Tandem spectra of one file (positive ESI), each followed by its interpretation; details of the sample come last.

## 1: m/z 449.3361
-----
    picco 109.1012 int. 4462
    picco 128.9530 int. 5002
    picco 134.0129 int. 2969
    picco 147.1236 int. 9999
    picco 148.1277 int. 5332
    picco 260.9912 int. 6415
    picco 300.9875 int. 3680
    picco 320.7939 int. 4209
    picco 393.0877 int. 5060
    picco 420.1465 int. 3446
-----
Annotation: Tentative composition C26H45N2O4+. This scan alone may not settle the call. Retention time: 807 s.

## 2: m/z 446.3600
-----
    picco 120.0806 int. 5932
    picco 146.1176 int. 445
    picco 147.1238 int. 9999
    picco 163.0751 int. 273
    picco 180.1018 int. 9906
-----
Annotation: Ion C28H48NO3+, likely [M+H]+ of C28H47NO3; structure open. Class: Carboxylic acids and derivatives. Retention time: 815 s.
Peak assignments: 180.1018 C10H14NO2+ | 146.1176 C7H16NO2+ | 120.0806 C8H10N+
Ranked candidates for C28H47NO3 [M+H]+: methyl (2S)-2-(octadecanoylamino)-3-phenylpropanoate, CCCCCCCCCCCCCCCCCC(=O)NC(Cc1ccccc1)C(=O)OC (in silico) 11% | 2-(nonadecanoylamino)-3-phenylpropanoic acid, CCCCCCCCCCCCCCCCCCC(=O)NC(Cc1ccccc1)C(=O)O (in silico) 4% | not listed 85%

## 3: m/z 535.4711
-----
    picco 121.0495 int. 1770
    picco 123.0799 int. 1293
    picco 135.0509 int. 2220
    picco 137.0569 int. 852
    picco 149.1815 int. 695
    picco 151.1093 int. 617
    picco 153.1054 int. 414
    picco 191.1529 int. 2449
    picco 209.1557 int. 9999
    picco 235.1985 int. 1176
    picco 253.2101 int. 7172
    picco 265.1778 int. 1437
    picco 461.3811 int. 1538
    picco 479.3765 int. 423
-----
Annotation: Composition C34H63O4+; not identified further. This scan alone may not settle the call. Retention time: 823 s.

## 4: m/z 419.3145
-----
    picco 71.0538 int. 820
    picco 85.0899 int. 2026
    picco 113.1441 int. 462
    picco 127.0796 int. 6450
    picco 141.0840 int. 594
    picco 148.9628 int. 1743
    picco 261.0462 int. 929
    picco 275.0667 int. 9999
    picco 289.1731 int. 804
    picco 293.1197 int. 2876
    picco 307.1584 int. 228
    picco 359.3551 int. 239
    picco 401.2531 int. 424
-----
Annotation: Tentative composition C26H43O4+. This scan alone may not settle the call. Some main peaks are unassigned, so the spectrum may be mixed. Retention time: 828 s.

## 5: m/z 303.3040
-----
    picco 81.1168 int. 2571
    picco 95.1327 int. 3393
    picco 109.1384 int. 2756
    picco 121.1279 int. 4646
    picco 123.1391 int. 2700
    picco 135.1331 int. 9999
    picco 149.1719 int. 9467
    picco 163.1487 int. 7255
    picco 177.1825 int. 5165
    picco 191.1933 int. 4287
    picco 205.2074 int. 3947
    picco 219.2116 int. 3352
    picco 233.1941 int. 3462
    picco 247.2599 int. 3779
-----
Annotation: Composition C22H39+; not identified further. This scan alone may not settle the call. Some main peaks are unassigned, so the spectrum may be mixed. Retention time: 833 s.

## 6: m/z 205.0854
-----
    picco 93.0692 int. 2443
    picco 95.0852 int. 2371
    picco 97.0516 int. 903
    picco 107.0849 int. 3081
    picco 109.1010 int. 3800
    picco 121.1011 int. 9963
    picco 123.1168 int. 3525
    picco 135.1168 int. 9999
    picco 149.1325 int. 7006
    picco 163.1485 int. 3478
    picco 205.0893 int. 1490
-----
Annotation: Composition C12H13O3+; not identified further. Retention time: 836 s.

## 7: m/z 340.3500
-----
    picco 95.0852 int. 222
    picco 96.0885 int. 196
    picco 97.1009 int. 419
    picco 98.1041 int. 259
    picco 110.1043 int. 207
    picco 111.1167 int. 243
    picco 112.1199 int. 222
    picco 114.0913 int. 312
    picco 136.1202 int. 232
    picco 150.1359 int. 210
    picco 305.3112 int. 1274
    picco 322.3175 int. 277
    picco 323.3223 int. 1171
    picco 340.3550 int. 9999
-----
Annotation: By mass alone: 114.0913 C6H12NO+, 111.1167 C8H15+, 97.1009 C7H13+, 95.0852 C7H11+. Retention time: 838 s.

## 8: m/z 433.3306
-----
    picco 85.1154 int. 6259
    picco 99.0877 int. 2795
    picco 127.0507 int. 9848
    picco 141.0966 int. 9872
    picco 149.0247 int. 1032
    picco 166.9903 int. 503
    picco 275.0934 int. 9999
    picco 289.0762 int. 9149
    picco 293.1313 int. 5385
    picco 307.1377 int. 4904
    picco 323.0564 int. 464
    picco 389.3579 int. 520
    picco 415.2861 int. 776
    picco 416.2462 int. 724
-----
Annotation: Tentative composition C27H45O4+. This scan alone may not settle the call. Some main peaks are unassigned, so the spectrum may be mixed. Retention time: 848 s.

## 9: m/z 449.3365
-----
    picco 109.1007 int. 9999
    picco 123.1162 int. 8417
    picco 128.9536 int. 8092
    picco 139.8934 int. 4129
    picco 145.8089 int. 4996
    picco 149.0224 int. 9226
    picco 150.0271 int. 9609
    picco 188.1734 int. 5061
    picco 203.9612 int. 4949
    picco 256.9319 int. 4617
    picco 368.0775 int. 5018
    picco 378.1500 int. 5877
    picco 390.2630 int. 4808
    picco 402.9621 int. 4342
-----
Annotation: Tentative composition C26H45N2O4+. This scan alone may not settle the call. Retention time: 848 s.

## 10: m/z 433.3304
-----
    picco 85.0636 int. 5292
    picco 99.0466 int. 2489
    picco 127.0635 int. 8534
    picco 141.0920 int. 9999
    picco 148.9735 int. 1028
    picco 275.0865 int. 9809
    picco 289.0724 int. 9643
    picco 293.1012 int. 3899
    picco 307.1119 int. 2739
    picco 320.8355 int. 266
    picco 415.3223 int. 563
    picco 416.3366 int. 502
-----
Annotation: Tentative composition C27H45O4+. This scan alone may not settle the call. Some main peaks are unassigned, so the spectrum may be mixed. Retention time: 858 s.

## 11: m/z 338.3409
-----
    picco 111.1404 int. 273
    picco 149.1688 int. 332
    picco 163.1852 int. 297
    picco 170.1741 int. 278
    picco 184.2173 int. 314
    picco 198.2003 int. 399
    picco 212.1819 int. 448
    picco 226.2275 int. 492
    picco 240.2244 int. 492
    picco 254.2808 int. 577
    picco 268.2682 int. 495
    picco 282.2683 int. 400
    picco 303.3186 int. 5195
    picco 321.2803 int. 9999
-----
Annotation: Tentative composition C22H44NO+. This scan alone may not settle the call. Some main peaks are unassigned, so the spectrum may be mixed. Retention time: 858 s.

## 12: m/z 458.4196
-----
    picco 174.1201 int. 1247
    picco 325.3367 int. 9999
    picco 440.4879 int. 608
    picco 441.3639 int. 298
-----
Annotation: Composition C27H56NO4+; not identified further. This scan alone may not settle the call. Retention time: 864 s.

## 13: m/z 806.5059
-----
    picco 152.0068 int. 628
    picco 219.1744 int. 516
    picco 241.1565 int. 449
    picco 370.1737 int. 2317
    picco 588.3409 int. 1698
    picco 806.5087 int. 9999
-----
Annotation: [M+Na]+ of C48H69N3O6; a weak lead is CC(C)Cc1cc(Cn2c(=O)n(Cc3cc(CC(C)C)c(O)c(C(C)(C)C)c3)c(=O)n(Cc3cc(CC(C)C)c(O)c(C(C)(C)C)c3)c2=O)cc(C(C)(C)C)c1O or something close to it. Class: Benzene and substituted derivatives. Retention time: 865 s.
Peak assignments: 806.5087 precursor | 370.1737 C18H25N3NaO4+ | 241.1565 C15H22NaO+ | 219.1744 C15H23O+ | 152.0068 C3H3N3NaO3+
Ranked candidates for C48H69N3O6 [M+Na]+: Irganox 3114, CC(C)(C)c1cc(Cn2c(=O)n(Cc3cc(C(C)(C)C)c(O)c(C(C)(C)C)c3)c(=O)n(Cc3cc(C(C)(C)C)c(O)c(C(C)(C)C)c3)c2=O)cc(C(C)(C)C)c1O 30% | CC(C)Cc1cc(Cn2c(=O)n(Cc3cc(CC(C)C)c(O)c(C(C)(C)C)c3)c(=O)n(Cc3cc(CC(C)C)c(O)c(C(C)(C)C)c3)c2=O)cc(C(C)(C)C)c1O 3% | not listed 67%

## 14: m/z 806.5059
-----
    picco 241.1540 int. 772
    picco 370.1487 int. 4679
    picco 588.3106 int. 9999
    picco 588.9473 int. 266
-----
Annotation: Tentative composition C48H69N3NaO6+. This scan alone may not settle the call. Retention time: 866 s.

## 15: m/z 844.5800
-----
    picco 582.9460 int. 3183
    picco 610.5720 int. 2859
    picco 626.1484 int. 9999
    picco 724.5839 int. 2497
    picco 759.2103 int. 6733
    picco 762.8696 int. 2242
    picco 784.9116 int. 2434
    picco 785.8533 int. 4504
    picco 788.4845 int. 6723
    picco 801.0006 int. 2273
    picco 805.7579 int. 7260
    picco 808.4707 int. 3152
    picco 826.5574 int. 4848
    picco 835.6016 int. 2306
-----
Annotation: Tentative composition C49H83NO8P+. This scan alone may not settle the call. Some main peaks are unassigned, so the spectrum may be mixed. Retention time: 866 s.

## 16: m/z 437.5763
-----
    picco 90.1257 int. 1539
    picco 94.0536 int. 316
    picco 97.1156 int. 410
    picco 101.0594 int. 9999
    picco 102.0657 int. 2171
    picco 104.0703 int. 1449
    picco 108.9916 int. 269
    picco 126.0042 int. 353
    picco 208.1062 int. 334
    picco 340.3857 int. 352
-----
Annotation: By mass alone: 104.0703 C4H10NO2+, 101.0594 C5H9O2+. Retention time: 872 s.

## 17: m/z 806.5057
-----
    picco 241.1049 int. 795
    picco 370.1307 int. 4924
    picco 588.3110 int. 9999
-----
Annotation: Tentative composition C48H69N3NaO6+. This scan alone may not settle the call. Retention time: 876 s.

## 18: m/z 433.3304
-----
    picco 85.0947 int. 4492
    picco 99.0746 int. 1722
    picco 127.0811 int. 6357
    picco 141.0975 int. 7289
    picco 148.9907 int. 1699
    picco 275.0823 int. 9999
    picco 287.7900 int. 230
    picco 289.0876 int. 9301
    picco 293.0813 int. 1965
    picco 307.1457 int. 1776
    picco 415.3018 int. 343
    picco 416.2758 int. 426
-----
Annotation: Tentative composition C27H45O4+. This scan alone may not settle the call. Some main peaks are unassigned, so the spectrum may be mixed. Retention time: 884 s.

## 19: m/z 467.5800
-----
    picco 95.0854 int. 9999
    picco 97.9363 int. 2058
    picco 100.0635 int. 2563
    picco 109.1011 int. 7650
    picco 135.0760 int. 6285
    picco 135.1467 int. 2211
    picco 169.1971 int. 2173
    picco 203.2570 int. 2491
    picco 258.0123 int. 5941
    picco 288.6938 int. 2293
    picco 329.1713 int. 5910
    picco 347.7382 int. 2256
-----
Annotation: By mass alone: 109.1011 C8H13+, 95.0854 C7H11+. Retention time: 885 s.

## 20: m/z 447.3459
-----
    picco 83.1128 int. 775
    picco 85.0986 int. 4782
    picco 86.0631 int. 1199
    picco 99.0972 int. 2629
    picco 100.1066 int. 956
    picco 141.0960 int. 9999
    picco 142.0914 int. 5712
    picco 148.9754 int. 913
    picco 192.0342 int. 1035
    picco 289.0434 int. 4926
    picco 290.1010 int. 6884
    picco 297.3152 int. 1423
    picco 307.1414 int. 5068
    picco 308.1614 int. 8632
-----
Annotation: Tentative composition C28H47O4+. This scan alone may not settle the call. Some main peaks are unassigned, so the spectrum may be mixed. Retention time: 892 s.

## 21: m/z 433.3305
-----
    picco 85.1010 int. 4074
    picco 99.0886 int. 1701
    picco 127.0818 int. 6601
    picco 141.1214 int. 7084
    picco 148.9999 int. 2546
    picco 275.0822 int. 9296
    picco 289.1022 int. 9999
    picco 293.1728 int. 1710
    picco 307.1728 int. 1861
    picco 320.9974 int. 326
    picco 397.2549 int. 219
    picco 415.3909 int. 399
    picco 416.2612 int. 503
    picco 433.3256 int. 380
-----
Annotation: Tentative composition C27H45O4+. This scan alone may not settle the call. Some main peaks are unassigned, so the spectrum may be mixed. Retention time: 896 s.

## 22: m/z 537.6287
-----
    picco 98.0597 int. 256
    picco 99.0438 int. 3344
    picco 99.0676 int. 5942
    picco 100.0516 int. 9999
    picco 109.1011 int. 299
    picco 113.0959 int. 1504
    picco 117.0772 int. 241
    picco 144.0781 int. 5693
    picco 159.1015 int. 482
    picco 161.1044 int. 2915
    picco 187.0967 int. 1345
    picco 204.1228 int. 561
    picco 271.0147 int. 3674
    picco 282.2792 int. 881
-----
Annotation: By mass alone: 113.0959 C7H13O+, 99.0438 C5H7O2+. Retention time: 897 s.

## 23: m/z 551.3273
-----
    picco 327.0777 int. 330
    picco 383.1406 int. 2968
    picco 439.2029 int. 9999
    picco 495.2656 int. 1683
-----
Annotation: Tentatively bis(2,4-ditert-butylphenyl) phenyl phosphate, CC(C)(C)c1ccc(OP(=O)(Oc2ccccc2)Oc2ccc(C(C)(C)C)cc2C(C)(C)C)c(C(C)(C)C)c1 (C34H47O4P, [M+H]+). Class: Organic phosphoric acids and derivatives. Retention time: 905 s.
Peak assignments: 495.2656 C30H40O4P+ loss of C4H8 | 439.2029 C26H32O4P+ loss of C8H16 | 383.1406 C22H24O4P+ loss of C12H24
Ranked candidates for C34H47O4P [M+H]+: bis(2,4-ditert-butylphenyl) phenyl phosphate, CC(C)(C)c1ccc(OP(=O)(Oc2ccccc2)Oc2ccc(C(C)(C)C)cc2C(C)(C)C)c(C(C)(C)C)c1 55% | not listed 45%

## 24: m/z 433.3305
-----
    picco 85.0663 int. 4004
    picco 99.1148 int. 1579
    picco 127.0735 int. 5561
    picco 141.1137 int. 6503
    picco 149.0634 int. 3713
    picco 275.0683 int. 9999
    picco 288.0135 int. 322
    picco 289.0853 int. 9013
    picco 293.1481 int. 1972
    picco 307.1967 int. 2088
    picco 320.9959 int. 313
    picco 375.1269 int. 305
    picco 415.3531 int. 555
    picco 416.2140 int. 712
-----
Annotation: Tentative composition C27H45O4+. This scan alone may not settle the call. Some main peaks are unassigned, so the spectrum may be mixed. Retention time: 917 s.

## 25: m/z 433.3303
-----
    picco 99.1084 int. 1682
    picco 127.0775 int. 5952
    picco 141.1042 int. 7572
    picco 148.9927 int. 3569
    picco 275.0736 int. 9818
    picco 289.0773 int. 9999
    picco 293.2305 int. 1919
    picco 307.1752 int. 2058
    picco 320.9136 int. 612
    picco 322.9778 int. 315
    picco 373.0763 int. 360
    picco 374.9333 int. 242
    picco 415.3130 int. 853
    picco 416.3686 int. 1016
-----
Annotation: Tentative composition C27H45O4+. This scan alone may not settle the call. Some main peaks are unassigned, so the spectrum may be mixed. Retention time: 929 s.

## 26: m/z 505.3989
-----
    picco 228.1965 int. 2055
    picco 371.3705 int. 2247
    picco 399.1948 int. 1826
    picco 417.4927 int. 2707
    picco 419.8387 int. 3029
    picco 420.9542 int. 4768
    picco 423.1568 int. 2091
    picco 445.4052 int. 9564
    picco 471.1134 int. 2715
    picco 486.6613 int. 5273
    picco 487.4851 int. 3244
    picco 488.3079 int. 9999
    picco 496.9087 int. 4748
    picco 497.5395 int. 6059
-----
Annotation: Tentative composition C30H53N2O4+. This scan alone may not settle the call. Some main peaks are unassigned, so the spectrum may be mixed. Retention time: 930 s.

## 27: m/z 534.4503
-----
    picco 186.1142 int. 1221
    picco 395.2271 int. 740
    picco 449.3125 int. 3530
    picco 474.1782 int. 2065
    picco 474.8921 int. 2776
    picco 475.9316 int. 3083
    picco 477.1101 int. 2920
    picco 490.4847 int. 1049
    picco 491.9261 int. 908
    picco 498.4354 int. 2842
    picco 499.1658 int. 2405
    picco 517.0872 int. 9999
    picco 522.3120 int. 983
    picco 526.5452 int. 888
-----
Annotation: Tentative composition C33H60NO4+. This scan alone may not settle the call. Some main peaks are unassigned, so the spectrum may be mixed. Retention time: 938 s.

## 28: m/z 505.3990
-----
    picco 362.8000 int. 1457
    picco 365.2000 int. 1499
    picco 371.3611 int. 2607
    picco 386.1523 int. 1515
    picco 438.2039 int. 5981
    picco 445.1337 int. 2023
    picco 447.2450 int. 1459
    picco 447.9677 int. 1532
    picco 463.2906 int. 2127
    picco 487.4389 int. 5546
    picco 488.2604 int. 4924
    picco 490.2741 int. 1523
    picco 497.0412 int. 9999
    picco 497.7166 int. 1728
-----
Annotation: Tentative composition C30H53N2O4+. This scan alone may not settle the call. Some main peaks are unassigned, so the spectrum may be mixed. Retention time: 941 s.

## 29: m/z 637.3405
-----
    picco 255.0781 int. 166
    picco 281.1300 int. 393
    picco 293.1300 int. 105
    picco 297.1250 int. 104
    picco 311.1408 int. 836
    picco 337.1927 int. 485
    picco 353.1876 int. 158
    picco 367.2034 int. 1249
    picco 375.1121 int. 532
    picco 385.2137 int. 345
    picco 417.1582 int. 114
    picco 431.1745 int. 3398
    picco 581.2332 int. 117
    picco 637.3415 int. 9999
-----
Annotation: Formula candidates: C34H55O7P2+ (95% of fragment height). The first would be C34H54O7P2 as [M+H]+. Assuming C34H55O7P2+: main product ions: 431.1745 C20H33O6P2+, 375.1121 C16H25O6P2+, 367.2034 C20H32O4P+, 353.1876 C19H30O4P+, 337.1927 C19H30O3P+, 311.1408 C16H24O4P+, 281.1300 C15H22O3P+, 255.0781 C12H16O4P+. Retention time: 943 s.

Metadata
Instrument: LTQ Velos ETD
Method: lipidomics LC-MS/MS positive mode
Run type: pooled QC
Study: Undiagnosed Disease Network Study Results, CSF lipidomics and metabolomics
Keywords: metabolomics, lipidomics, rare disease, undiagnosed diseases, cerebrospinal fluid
